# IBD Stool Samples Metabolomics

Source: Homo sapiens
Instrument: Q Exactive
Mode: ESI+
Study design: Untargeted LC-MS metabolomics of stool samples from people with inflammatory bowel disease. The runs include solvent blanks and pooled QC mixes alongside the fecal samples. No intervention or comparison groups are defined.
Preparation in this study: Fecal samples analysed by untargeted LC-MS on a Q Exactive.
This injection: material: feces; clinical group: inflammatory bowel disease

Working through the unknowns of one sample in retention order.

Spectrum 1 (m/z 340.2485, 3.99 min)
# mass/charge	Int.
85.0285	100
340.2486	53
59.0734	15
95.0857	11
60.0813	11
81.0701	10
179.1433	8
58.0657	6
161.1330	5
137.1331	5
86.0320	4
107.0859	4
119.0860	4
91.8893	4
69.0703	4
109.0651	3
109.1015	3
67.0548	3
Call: Probably CAR 12:2, C19H33NO4, as [M+H]+.
Peak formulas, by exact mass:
m/z 340.2486 precursor
m/z 179.1433 C12H19O+ (loss of C7H15NO3)
m/z 161.1330 C12H17+ (loss of C7H17NO4)
m/z 137.1331 C10H17+
m/z 119.0860 C9H11+
m/z 107.0859 C8H11+
m/z 95.0857 C7H11+
m/z 85.0285 C4H5O2+
m/z 81.0701 C6H9+
m/z 60.0813 C3H10N+
m/z 58.0657 C3H8N+

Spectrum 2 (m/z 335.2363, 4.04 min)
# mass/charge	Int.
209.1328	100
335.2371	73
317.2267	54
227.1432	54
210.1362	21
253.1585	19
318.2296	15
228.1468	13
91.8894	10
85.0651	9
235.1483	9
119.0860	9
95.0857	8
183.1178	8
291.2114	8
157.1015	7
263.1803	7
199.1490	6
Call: Ion formula probably C24H31O+. May be an in-source fragment.
Peak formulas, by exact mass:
m/z 335.2371 precursor
m/z 317.2267 C24H29+ (loss of H2O)
m/z 291.2114 C22H27+ (loss of C2H4O)
m/z 263.1803 C20H23+ (loss of C4H8O)
m/z 253.1585 C18H21O+ (loss of C6H10)
m/z 235.1483 C18H19+ (loss of C6H12O)
m/z 227.1432 C16H19O+ (loss of C8H12)
m/z 209.1328 C16H17+ (loss of C8H14O)
m/z 199.1490 C15H19+ (loss of C9H12O)
m/z 183.1178 C14H15+ (loss of C10H16O)
m/z 157.1015 C12H13+ (loss of C12H18O)
m/z 119.0860 C9H11+
m/z 95.0857 C7H11+
m/z 85.0651 C5H9O+

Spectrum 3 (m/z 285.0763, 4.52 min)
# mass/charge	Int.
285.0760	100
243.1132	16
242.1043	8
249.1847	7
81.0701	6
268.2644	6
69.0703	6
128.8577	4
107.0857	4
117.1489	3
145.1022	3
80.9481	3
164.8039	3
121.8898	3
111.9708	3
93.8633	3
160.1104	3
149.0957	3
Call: Ion formula C16H13O5+; adduct and structure open. A better scan would help confirm this.
